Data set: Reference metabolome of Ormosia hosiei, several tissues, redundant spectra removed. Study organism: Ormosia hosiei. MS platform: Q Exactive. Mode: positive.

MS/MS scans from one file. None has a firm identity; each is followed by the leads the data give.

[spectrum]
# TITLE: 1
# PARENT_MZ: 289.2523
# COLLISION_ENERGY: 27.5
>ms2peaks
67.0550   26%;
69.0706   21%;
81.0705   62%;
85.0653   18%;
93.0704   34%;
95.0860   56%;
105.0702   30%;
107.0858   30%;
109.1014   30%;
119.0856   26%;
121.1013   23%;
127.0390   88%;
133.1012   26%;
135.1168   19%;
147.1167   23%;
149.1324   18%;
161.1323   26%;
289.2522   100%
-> Composition C20H33O+; not identified further.
Peak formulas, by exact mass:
- 67.0550 C5H7+
- 69.0706 C5H9+
- 81.0705 C6H9+
- 85.0653 C5H9O+
- 93.0704 C7H9+ (C13H24O lost)
- 95.0860 C7H11+ (C13H22O lost)
- 105.0702 C8H9+ (C12H24O lost)
- 107.0858 C8H11+ (C12H22O lost)
- 109.1014 C8H13+ (C12H20O lost)
- 119.0856 C9H11+ (C11H22O lost)
- 121.1013 C9H13+ (C11H20O lost)
- 133.1012 C10H13+ (C10H20O lost)
- 135.1168 C10H15+ (C10H18O lost)
- 147.1167 C11H15+ (C9H18O lost)
- 149.1324 C11H17+ (C9H16O lost)
- 161.1323 C12H17+ (C8H16O lost)
- 289.2522 precursor

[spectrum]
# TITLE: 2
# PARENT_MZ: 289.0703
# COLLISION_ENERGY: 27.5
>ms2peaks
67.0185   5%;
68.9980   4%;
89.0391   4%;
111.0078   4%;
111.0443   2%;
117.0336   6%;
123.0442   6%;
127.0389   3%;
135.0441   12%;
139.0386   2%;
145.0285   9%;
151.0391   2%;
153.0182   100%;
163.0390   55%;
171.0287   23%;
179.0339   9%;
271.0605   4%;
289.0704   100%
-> Likely Eriodictyol, O=C1CC(c2ccc(O)c(O)c2)Oc2cc(O)cc(O)c21 or a close isomer (C15H12O6, [M+H]+). Likely class: Linear 1,3-diarylpropanoids.
Peak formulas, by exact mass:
- 67.0185 C4H3O+
- 68.9980 C3HO2+
- 89.0391 C7H5+
- 117.0336 C8H5O+ (C7H8O5 lost)
- 123.0442 C7H7O2+ (C8H6O4 lost)
- 135.0441 C8H7O2+ (C7H6O4 lost)
- 145.0285 C9H5O2+ (C6H8O4 lost)
- 153.0182 C7H5O4+ (C8H8O2 lost)
- 163.0390 C9H7O3+ (C6H6O3 lost)
- 171.0287 C7H7O5+ (C8H6O lost)
- 179.0339 C9H7O4+ (C6H6O2 lost)
- 289.0704 precursor
Candidates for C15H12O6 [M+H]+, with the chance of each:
- Eriodictyol, O=C1CC(c2ccc(O)c(O)c2)Oc2cc(O)cc(O)c21, p=0.47
- 2',3,4,4',6'-pentahydroxychalcone, O=C(C=Cc1ccc(O)c(O)c1)c1c(O)cc(O)cc1O, p=0.22
- not listed, p=0.31

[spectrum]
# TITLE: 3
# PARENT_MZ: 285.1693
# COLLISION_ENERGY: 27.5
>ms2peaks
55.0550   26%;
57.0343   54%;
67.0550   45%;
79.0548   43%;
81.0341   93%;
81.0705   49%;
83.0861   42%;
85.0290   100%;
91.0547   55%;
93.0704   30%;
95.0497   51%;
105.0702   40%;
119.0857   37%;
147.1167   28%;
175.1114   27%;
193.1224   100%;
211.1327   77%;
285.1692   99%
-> Likely formula C15H24O5 ([M+H]+, ion C15H25O5+).
Peak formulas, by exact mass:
- 55.0550 C4H7+
- 57.0343 C3H5O+
- 67.0550 C5H7+
- 79.0548 C6H7+
- 81.0341 C5H5O+
- 81.0705 C6H9+
- 83.0861 C6H11+
- 85.0290 C4H5O2+
- 91.0547 C7H7+ (C8H18O5 lost)
- 93.0704 C7H9+ (C8H16O5 lost)
- 95.0497 C6H7O+ (C9H18O4 lost)
- 105.0702 C8H9+ (C7H16O5 lost)
- 119.0857 C9H11+ (C6H14O5 lost)
- 147.1167 C11H15+ (C4H10O5 lost)
- 175.1114 C12H15O+ (C3H10O4 lost)
- 193.1224 C12H17O2+ (C3H8O3 lost)
- 211.1327 C12H19O3+ (C3H6O2 lost)
- 285.1692 precursor
Candidates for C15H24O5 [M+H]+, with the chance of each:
- O=C(CCCCCCCc1ccco1)OCC(O)CO (in silico), p=0.11
- CCC=CCC1C(=O)CCC1CC(=O)OCC(O)CO, p=0.10
- not listed, p=0.79

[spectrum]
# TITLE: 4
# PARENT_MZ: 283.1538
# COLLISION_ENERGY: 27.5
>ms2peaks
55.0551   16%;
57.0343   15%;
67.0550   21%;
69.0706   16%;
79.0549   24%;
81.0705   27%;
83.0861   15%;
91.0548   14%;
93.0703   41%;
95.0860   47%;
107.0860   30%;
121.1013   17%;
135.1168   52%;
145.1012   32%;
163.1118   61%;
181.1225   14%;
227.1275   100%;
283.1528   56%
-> Likely formula C15H22O5 ([M+H]+, ion C15H23O5+).
Peak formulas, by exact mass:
- 55.0551 C4H7+
- 57.0343 C3H5O+
- 67.0550 C5H7+
- 69.0706 C5H9+
- 79.0549 C6H7+
- 81.0705 C6H9+
- 83.0861 C6H11+
- 91.0548 C7H7+ (C8H16O5 lost)
- 93.0703 C7H9+ (C8H14O5 lost)
- 95.0860 C7H11+ (C8H12O5 lost)
- 107.0860 C8H11+ (C7H12O5 lost)
- 121.1013 C9H13+ (C6H10O5 lost)
- 135.1168 C10H15+ (C5H8O5 lost)
- 145.1012 C11H13+ (C4H10O5 lost)
- 163.1118 C11H15O+ (C4H8O4 lost)
- 181.1225 C11H17O2+ (C4H6O3 lost)
- 227.1275 C12H19O4+ (C3H4O lost)
- 283.1528 precursor

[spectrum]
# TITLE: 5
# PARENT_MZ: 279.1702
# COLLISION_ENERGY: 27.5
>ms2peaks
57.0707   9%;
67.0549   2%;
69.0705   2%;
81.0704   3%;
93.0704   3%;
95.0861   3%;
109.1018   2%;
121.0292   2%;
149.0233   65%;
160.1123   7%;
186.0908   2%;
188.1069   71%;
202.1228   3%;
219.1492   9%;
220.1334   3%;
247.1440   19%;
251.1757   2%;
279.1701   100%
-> Ion formula probably C15H23N2O3+.
Peak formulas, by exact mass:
- 57.0707 C4H9+
- 81.0704 C6H9+ (C9H14N2O3 lost)
- 149.0233 C8H5O3+ (C7H18N2 lost)
- 160.1123 C11H14N+ (C4H9NO3 lost)
- 188.1069 C12H14NO+ (C3H9NO2 lost)
- 202.1228 C13H16NO+ (C2H7NO2 lost)
- 219.1492 C13H19N2O+ (C2H4O2 lost)
- 220.1334 C13H18NO2+ (C2H5NO lost)
- 247.1440 C14H19N2O2+ (CH4O lost)
- 279.1701 precursor

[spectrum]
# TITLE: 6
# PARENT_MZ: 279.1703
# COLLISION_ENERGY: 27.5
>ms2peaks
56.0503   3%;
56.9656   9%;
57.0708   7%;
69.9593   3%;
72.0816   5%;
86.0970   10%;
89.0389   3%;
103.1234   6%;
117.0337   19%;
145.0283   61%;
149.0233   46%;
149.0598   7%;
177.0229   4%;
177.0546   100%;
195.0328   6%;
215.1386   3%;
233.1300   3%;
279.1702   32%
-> Tentatively Feruloylcadaverine, COc1cc(C=CC(=O)NCCCCCN)ccc1O (C15H22N2O3, [M+H]+). Likely class: Cinnamic acids and derivatives.
Peak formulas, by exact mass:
- 57.0708 C4H9+
- 72.0816 C4H10N+
- 86.0970 C5H12N+ (C10H11NO3 lost)
- 103.1234 C5H15N2+ (C10H8O3 lost)
- 117.0337 C8H5O+ (C7H18N2O2 lost)
- 145.0283 C9H5O2+ (C6H18N2O lost)
- 149.0233 C8H5O3+ (C7H18N2 lost)
- 149.0598 C9H9O2+ (C6H14N2O lost)
- 177.0546 C10H9O3+ (C5H14N2 lost)
- 279.1702 precursor
Candidates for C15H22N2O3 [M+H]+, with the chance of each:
- Feruloylcadaverine, COc1cc(C=CC(=O)NCCCCCN)ccc1O, p=0.69
- not listed, p=0.31

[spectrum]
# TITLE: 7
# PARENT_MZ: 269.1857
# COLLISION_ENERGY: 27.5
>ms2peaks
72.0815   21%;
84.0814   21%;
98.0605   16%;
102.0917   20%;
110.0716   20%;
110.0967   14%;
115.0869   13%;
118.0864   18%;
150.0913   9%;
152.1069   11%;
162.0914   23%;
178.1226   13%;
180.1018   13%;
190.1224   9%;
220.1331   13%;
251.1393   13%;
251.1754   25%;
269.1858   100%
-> Ion formula probably C14H25N2O3+.
Peak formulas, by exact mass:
- 72.0815 C4H10N+ (C10H15NO3 lost)
- 84.0814 C5H10N+ (C9H15NO3 lost)
- 98.0605 C5H8NO+ (C9H17NO2 lost)
- 102.0917 C5H12NO+ (C9H13NO2 lost)
- 110.0967 C7H12N+ (C7H13NO3 lost)
- 115.0869 C5H11N2O+ (C9H14O2 lost)
- 118.0864 C5H12NO2+ (C9H13NO lost)
- 150.0913 C9H12NO+ (C5H13NO2 lost)
- 152.1069 C9H14NO+ (C5H11NO2 lost)
- 178.1226 C11H16NO+ (C3H9NO2 lost)
- 180.1018 C10H14NO2+ (C4H11NO lost)
- 190.1224 C12H16NO+ (C2H9NO2 lost)
- 220.1331 C13H18NO2+ (CH7NO lost)
- 251.1754 C14H23N2O2+ (H2O lost)
- 269.1858 precursor

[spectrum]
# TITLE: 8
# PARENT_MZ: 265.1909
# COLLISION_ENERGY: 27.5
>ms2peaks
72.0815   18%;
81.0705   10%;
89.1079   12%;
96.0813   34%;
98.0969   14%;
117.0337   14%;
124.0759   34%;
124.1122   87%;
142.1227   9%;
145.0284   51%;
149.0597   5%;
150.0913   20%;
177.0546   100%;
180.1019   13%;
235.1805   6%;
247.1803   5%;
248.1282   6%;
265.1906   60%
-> Composition C15H25N2O2+; not identified further.
Peak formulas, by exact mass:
- 72.0815 C4H10N+ (C11H15NO2 lost)
- 81.0705 C6H9+ (C9H16N2O2 lost)
- 89.1079 C4H13N2+ (C11H12O2 lost)
- 96.0813 C6H10N+ (C9H15NO2 lost)
- 98.0969 C6H12N+ (C9H13NO2 lost)
- 117.0337 C8H5O+ (C7H20N2O lost)
- 124.0759 C7H10NO+ (C8H15NO lost)
- 124.1122 C8H14N+ (C7H11NO2 lost)
- 142.1227 C8H16NO+ (C7H9NO lost)
- 145.0284 C9H5O2+ (C6H20N2 lost)
- 149.0597 C9H9O2+ (C6H16N2 lost)
- 150.0913 C9H12NO+ (C6H13NO lost)
- 180.1019 C10H14NO2+ (C5H11N lost)
- 235.1805 C14H23N2O+ (CH2O lost)
- 247.1803 C15H23N2O+ (H2O lost)
- 265.1906 precursor

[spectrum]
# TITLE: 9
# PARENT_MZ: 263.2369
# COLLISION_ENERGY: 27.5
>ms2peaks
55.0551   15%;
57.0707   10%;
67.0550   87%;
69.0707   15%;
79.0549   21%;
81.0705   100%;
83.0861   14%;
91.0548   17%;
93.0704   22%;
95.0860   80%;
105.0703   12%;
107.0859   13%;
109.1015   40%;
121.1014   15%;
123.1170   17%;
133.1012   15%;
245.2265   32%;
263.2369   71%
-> Composition C18H31O+; not identified further.
Peak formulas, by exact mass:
- 55.0551 C4H7+
- 57.0707 C4H9+
- 67.0550 C5H7+ (C13H24O lost)
- 69.0707 C5H9+ (C13H22O lost)
- 79.0549 C6H7+ (C12H24O lost)
- 81.0705 C6H9+ (C12H22O lost)
- 83.0861 C6H11+ (C12H20O lost)
- 91.0548 C7H7+ (C11H24O lost)
- 93.0704 C7H9+ (C11H22O lost)
- 95.0860 C7H11+ (C11H20O lost)
- 105.0703 C8H9+ (C10H22O lost)
- 107.0859 C8H11+ (C10H20O lost)
- 109.1015 C8H13+ (C10H18O lost)
- 121.1014 C9H13+ (C9H18O lost)
- 123.1170 C9H15+ (C9H16O lost)
- 133.1012 C10H13+ (C8H18O lost)
- 245.2265 C18H29+ (H2O lost)
- 263.2369 precursor

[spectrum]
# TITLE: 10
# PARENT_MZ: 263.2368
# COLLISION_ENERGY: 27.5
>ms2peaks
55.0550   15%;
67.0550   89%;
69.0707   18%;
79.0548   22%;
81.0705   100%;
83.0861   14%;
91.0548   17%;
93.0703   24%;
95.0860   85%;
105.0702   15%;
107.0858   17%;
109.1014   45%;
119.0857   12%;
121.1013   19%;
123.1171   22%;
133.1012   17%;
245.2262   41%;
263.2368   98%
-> Composition C18H31O+; not identified further.
Peak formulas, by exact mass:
- 55.0550 C4H7+
- 67.0550 C5H7+ (C13H24O lost)
- 69.0707 C5H9+ (C13H22O lost)
- 79.0548 C6H7+ (C12H24O lost)
- 81.0705 C6H9+ (C12H22O lost)
- 83.0861 C6H11+ (C12H20O lost)
- 91.0548 C7H7+ (C11H24O lost)
- 93.0703 C7H9+ (C11H22O lost)
- 95.0860 C7H11+ (C11H20O lost)
- 105.0702 C8H9+ (C10H22O lost)
- 107.0858 C8H11+ (C10H20O lost)
- 109.1014 C8H13+ (C10H18O lost)
- 119.0857 C9H11+ (C9H20O lost)
- 121.1013 C9H13+ (C9H18O lost)
- 123.1171 C9H15+ (C9H16O lost)
- 133.1012 C10H13+ (C8H18O lost)
- 245.2262 C18H29+ (H2O lost)
- 263.2368 precursor

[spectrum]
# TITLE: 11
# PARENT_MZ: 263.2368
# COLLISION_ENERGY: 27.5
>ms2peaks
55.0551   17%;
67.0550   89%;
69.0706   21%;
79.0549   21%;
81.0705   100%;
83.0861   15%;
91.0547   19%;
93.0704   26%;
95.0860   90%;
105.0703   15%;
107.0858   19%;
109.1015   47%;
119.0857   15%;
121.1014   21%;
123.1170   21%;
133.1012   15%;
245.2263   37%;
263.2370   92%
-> Composition C18H31O+; not identified further. Likely class: Fatty Acyls.
Peak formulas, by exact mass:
- 55.0551 C4H7+
- 67.0550 C5H7+ (C13H24O lost)
- 69.0706 C5H9+ (C13H22O lost)
- 79.0549 C6H7+ (C12H24O lost)
- 81.0705 C6H9+ (C12H22O lost)
- 83.0861 C6H11+ (C12H20O lost)
- 91.0547 C7H7+ (C11H24O lost)
- 93.0704 C7H9+ (C11H22O lost)
- 95.0860 C7H11+ (C11H20O lost)
- 105.0703 C8H9+ (C10H22O lost)
- 107.0858 C8H11+ (C10H20O lost)
- 109.1015 C8H13+ (C10H18O lost)
- 119.0857 C9H11+ (C9H20O lost)
- 121.1014 C9H13+ (C9H18O lost)
- 123.1170 C9H15+ (C9H16O lost)
- 133.1012 C10H13+ (C8H18O lost)
- 245.2263 C18H29+ (H2O lost)
- 263.2370 precursor

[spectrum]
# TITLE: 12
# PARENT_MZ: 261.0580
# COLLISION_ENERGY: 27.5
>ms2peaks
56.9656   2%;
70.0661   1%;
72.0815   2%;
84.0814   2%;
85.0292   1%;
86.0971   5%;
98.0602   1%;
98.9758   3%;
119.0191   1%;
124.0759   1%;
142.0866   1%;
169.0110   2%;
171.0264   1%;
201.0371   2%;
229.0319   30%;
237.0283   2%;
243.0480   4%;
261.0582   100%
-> Precursor loses H2O to 243.0480, CH4O to 229.0319.

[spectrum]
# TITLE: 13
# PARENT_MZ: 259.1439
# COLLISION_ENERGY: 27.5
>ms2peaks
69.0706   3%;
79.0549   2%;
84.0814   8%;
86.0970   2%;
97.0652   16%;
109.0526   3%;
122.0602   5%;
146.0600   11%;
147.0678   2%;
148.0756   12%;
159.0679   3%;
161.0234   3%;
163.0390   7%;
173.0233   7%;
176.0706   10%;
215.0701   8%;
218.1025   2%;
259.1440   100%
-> Ion formula probably C15H19N2O2+.
Peak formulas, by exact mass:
- 69.0706 C5H9+ (C10H10N2O2 lost)
- 79.0549 C6H7+ (C9H12N2O2 lost)
- 84.0814 C5H10N+ (C10H9NO2 lost)
- 86.0970 C5H12N+ (C10H7NO2 lost)
- 97.0652 C6H9O+ (C9H10N2O lost)
- 109.0526 C6H7NO+•
- 122.0602 C7H8NO+ (C8H11NO lost)
- 146.0600 C9H8NO+ (C6H11NO lost)
- 147.0678 C9H9NO+•
- 148.0756 C9H10NO+ (C6H9NO lost)
- 159.0679 C10H9NO+•
- 176.0706 C10H10NO2+ (C5H9N lost)
- 259.1440 precursor

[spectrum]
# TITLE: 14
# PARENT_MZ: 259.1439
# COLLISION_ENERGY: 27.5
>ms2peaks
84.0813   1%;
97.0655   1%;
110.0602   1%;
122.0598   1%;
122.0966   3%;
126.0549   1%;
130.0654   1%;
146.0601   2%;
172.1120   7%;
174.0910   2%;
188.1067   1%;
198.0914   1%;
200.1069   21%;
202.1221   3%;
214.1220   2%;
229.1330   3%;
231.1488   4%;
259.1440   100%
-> Likely formula C15H18N2O2 ([M+H]+, ion C15H19N2O2+).
Peak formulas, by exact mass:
- 122.0966 C8H12N+ (C7H7NO2 lost)
- 146.0601 C9H8NO+ (C6H11NO lost)
- 172.1120 C12H14N+ (C3H5NO2 lost)
- 174.0910 C11H12NO+ (C4H7NO lost)
- 188.1067 C12H14NO+ (C3H5NO lost)
- 200.1069 C13H14NO+ (C2H5NO lost)
- 202.1221 C13H16NO+ (C2H3NO lost)
- 214.1220 C14H16NO+ (CH3NO lost)
- 229.1330 C14H17N2O+ (CH2O lost)
- 231.1488 C14H19N2O+ (CO lost)
- 259.1440 precursor

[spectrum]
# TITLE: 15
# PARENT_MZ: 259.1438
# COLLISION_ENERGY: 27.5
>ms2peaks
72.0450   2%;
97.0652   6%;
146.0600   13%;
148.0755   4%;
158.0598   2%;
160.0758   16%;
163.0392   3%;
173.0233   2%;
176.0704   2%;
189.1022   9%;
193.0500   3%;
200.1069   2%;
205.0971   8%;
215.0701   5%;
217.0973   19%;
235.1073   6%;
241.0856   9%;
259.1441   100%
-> Likely formula C15H18N2O2 ([M+H]+, ion C15H19N2O2+).
Peak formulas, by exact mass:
- 72.0450 C3H6NO+ (C12H13NO lost)
- 97.0652 C6H9O+ (C9H10N2O lost)
- 146.0600 C9H8NO+ (C6H11NO lost)
- 148.0755 C9H10NO+ (C6H9NO lost)
- 158.0598 C10H8NO+ (C5H11NO lost)
- 160.0758 C10H10NO+ (C5H9NO lost)
- 176.0704 C10H10NO2+ (C5H9N lost)
- 189.1022 C11H13N2O+ (C4H6O lost)
- 200.1069 C13H14NO+ (C2H5NO lost)
- 205.0971 C11H13N2O2+ (C4H6 lost)
- 217.0973 C12H13N2O2+ (C3H6 lost)
- 259.1441 precursor

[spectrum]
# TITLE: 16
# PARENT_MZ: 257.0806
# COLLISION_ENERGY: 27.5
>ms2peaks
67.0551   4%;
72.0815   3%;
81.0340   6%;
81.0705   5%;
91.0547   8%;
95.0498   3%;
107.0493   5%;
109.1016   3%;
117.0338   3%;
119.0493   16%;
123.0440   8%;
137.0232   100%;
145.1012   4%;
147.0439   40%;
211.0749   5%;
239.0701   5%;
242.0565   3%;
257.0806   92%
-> Likely isoliquiritigenin, O=C(C=Cc1ccc(O)cc1)c1ccc(O)cc1O or a close isomer (C15H12O4, [M+H]+). Likely class: Linear 1,3-diarylpropanoids.
Peak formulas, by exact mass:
- 81.0340 C5H5O+ (C10H8O3 lost)
- 91.0547 C7H7+ (C8H6O4 lost)
- 107.0493 C7H7O+ (C8H6O3 lost)
- 119.0493 C8H7O+ (C7H6O3 lost)
- 123.0440 C7H7O2+ (C8H6O2 lost)
- 137.0232 C7H5O3+ (C8H8O lost)
- 147.0439 C9H7O2+ (C6H6O2 lost)
- 211.0749 C14H11O2+ (CH2O2 lost)
- 239.0701 C15H11O3+ (H2O lost)
- 257.0806 precursor
Candidates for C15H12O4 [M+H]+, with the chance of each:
- isoliquiritigenin, O=C(C=Cc1ccc(O)cc1)c1ccc(O)cc1O, p=0.41
- Liquiritigenin, O=C1CC(c2ccc(O)cc2)Oc2cc(O)ccc21, p=0.12
- not listed, p=0.47

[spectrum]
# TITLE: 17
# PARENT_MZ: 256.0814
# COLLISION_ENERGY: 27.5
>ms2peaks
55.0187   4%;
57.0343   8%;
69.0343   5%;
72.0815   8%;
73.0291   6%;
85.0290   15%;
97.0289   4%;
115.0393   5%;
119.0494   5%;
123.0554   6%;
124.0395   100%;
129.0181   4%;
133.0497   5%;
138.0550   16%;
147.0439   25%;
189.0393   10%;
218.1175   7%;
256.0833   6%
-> Likely formula C11H13NO6 ([M+H]+, ion C11H14NO6+).
Peak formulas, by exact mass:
- 57.0343 C3H5O+ (C8H9NO5 lost)
- 69.0343 C4H5O+ (C7H9NO5 lost)
- 72.0815 C4H10N+ (C7H4O6 lost)
- 73.0291 C3H5O2+ (C8H9NO4 lost)
- 85.0290 C4H5O2+ (C7H9NO4 lost)
- 115.0393 C5H7O3+ (C6H7NO3 lost)
- 119.0494 C8H7O+ (C3H7NO5 lost)
- 124.0395 C6H6NO2+ (C5H8O4 lost)
- 129.0181 C5H5O4+ (C6H9NO2 lost)
- 133.0497 C5H9O4+ (C6H5NO2 lost)
- 138.0550 C7H8NO2+ (C4H6O4 lost)
- 147.0439 C9H7O2+ (C2H7NO4 lost)
- 189.0393 C7H9O6+ (C4H5N lost)
- 256.0833 precursor
Candidates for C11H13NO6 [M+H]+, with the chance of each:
- ribosylnicotinic acid, O=C([O-])c1ccc[n+](C2OC(CO)C(O)C2O)c1, p=0.25
- not listed, p=0.75

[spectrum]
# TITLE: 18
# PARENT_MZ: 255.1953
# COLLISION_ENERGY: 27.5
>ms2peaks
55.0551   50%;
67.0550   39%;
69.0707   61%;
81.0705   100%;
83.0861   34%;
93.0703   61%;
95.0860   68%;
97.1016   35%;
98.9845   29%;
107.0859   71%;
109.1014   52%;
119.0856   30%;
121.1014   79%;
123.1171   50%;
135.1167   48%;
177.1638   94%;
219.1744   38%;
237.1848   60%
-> Tentatively 14-methoxy-14-oxotetradecanoic acid, COC(=O)CCCCCCCCCCCCC(=O)O or a related isomer (C15H28O4, [M+H-H2O]+).
Peak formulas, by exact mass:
- 55.0551 C4H7+
- 67.0550 C5H7+ (C10H20O3 lost)
- 69.0707 C5H9+ (C10H18O3 lost)
- 81.0705 C6H9+ (C9H18O3 lost)
- 83.0861 C6H11+ (C9H16O3 lost)
- 93.0703 C7H9+ (C8H18O3 lost)
- 95.0860 C7H11+ (C8H16O3 lost)
- 97.1016 C7H13+ (C8H14O3 lost)
- 107.0859 C8H11+ (C7H16O3 lost)
- 109.1014 C8H13+ (C7H14O3 lost)
- 119.0856 C9H11+ (C6H16O3 lost)
- 121.1014 C9H13+ (C6H14O3 lost)
- 123.1171 C9H15+ (C6H12O3 lost)
- 135.1167 C10H15+ (C5H12O3 lost)
- 177.1638 C13H21+ (C2H6O3 lost)
- 219.1744 C15H23O+ (2 H2O lost)
- 237.1848 C15H25O2+ (H2O lost)
Candidates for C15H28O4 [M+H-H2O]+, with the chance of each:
- 14-methoxy-14-oxotetradecanoic acid, COC(=O)CCCCCCCCCCCCC(=O)O, p=0.37
- not listed, p=0.63

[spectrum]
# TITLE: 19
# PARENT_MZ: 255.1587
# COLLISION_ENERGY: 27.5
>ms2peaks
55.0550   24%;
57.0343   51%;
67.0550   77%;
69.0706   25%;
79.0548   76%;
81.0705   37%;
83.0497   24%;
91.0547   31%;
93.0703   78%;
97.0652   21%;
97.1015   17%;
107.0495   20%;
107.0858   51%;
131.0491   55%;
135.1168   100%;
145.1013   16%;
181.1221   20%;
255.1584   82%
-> Likely formula C14H22O4 ([M+H]+, ion C14H23O4+).
Peak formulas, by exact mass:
- 55.0550 C4H7+
- 57.0343 C3H5O+ (C11H18O3 lost)
- 67.0550 C5H7+ (C9H16O4 lost)
- 69.0706 C5H9+ (C9H14O4 lost)
- 79.0548 C6H7+ (C8H16O4 lost)
- 81.0705 C6H9+ (C8H14O4 lost)
- 83.0497 C5H7O+ (C9H16O3 lost)
- 91.0547 C7H7+ (C7H16O4 lost)
- 93.0703 C7H9+ (C7H14O4 lost)
- 97.0652 C6H9O+ (C8H14O3 lost)
- 97.1015 C7H13+ (C7H10O4 lost)
- 107.0495 C7H7O+ (C7H16O3 lost)
- 107.0858 C8H11+ (C6H12O4 lost)
- 131.0491 C9H7O+ (C5H16O3 lost)
- 135.1168 C10H15+ (C4H8O4 lost)
- 145.1013 C11H13+ (C3H10O4 lost)
- 181.1221 C11H17O2+ (C3H6O2 lost)
- 255.1584 precursor

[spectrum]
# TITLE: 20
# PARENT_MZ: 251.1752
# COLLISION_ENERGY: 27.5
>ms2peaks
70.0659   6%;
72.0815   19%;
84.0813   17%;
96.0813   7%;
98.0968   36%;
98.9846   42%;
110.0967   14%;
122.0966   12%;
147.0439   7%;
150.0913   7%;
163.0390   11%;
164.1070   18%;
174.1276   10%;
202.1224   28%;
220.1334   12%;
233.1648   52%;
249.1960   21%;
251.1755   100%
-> Ion formula probably C14H23N2O2+.
Peak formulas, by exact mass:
- 70.0659 C4H8N+ (C10H15NO2 lost)
- 72.0815 C4H10N+ (C10H13NO2 lost)
- 84.0813 C5H10N+ (C9H13NO2 lost)
- 96.0813 C6H10N+ (C8H13NO2 lost)
- 98.0968 C6H12N+ (C8H11NO2 lost)
- 110.0967 C7H12N+ (C7H11NO2 lost)
- 122.0966 C8H12N+ (C6H11NO2 lost)
- 150.0913 C9H12NO+ (C5H11NO lost)
- 164.1070 C10H14NO+ (C4H9NO lost)
- 174.1276 C12H16N+ (C2H7NO2 lost)
- 202.1224 C13H16NO+ (CH7NO lost)
- 220.1334 C13H18NO2+ (CH5N lost)
- 233.1648 C14H21N2O+ (H2O lost)
- 251.1755 precursor

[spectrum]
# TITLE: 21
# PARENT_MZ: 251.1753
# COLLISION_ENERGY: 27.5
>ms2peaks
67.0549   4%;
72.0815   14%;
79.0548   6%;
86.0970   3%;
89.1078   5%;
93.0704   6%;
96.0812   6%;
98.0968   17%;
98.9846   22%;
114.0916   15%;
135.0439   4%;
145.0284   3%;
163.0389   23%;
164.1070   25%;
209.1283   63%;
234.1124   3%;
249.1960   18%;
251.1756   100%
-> Ion formula probably C14H23N2O2+.
Peak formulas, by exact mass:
- 67.0549 C5H7+ (C9H16N2O2 lost)
- 72.0815 C4H10N+ (C10H13NO2 lost)
- 79.0548 C6H7+ (C8H16N2O2 lost)
- 86.0970 C5H12N+ (C9H11NO2 lost)
- 89.1078 C4H13N2+ (C10H10O2 lost)
- 93.0704 C7H9+ (C7H14N2O2 lost)
- 96.0812 C6H10N+ (C8H13NO2 lost)
- 98.0968 C6H12N+ (C8H11NO2 lost)
- 114.0916 C6H12NO+ (C8H11NO lost)
- 135.0439 C8H7O2+ (C6H16N2 lost)
- 164.1070 C10H14NO+ (C4H9NO lost)
- 209.1283 C11H17N2O2+ (C3H6 lost)
- 251.1756 precursor

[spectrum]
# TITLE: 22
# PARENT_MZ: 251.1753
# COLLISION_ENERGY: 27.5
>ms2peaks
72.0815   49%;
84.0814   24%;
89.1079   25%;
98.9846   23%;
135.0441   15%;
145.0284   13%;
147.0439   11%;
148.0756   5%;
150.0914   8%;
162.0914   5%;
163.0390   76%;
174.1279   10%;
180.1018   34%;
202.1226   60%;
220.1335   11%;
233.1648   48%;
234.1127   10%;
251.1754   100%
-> Ion formula probably C14H23N2O2+.
Peak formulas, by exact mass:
- 72.0815 C4H10N+ (C10H13NO2 lost)
- 84.0814 C5H10N+ (C9H13NO2 lost)
- 89.1079 C4H13N2+ (C10H10O2 lost)
- 135.0441 C8H7O2+ (C6H16N2 lost)
- 148.0756 C9H10NO+ (C5H13NO lost)
- 150.0914 C9H12NO+ (C5H11NO lost)
- 162.0914 C10H12NO+ (C4H11NO lost)
- 174.1279 C12H16N+ (C2H7NO2 lost)
- 180.1018 C10H14NO2+ (C4H9N lost)
- 202.1226 C13H16NO+ (CH7NO lost)
- 220.1335 C13H18NO2+ (CH5N lost)
- 233.1648 C14H21N2O+ (H2O lost)
- 251.1754 precursor

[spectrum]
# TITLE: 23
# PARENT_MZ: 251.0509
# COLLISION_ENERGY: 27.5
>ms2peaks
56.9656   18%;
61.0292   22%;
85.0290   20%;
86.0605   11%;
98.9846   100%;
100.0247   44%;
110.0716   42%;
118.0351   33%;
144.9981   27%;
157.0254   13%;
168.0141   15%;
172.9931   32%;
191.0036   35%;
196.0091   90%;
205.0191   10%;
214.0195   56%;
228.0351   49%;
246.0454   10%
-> By mass alone: 86.0605 C4H8NO+, 85.0290 C4H5O2+.

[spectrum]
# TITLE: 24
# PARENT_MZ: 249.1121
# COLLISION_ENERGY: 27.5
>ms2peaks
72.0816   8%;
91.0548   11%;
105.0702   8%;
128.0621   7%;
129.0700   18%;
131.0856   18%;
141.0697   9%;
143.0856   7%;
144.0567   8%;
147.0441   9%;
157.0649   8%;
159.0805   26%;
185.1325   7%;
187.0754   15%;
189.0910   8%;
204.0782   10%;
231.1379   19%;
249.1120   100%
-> Precursor loses C2H4O2 to 189.0910. By mass alone: 143.0856 C11H11+, 141.0697 C11H9+, 131.0856 C10H11+, 129.0700 C10H9+, 105.0702 C8H9+, 91.0548 C7H7+.

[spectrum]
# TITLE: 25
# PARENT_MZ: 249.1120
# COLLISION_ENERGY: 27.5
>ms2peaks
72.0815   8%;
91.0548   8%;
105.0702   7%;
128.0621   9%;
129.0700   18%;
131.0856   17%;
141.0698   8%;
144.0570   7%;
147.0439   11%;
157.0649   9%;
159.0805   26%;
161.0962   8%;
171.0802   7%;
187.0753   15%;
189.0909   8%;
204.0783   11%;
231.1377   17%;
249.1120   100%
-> Precursor loses C2H4O2 to 189.0909. By mass alone: 141.0698 C11H9+, 131.0856 C10H11+, 129.0700 C10H9+, 105.0702 C8H9+, 91.0548 C7H7+.
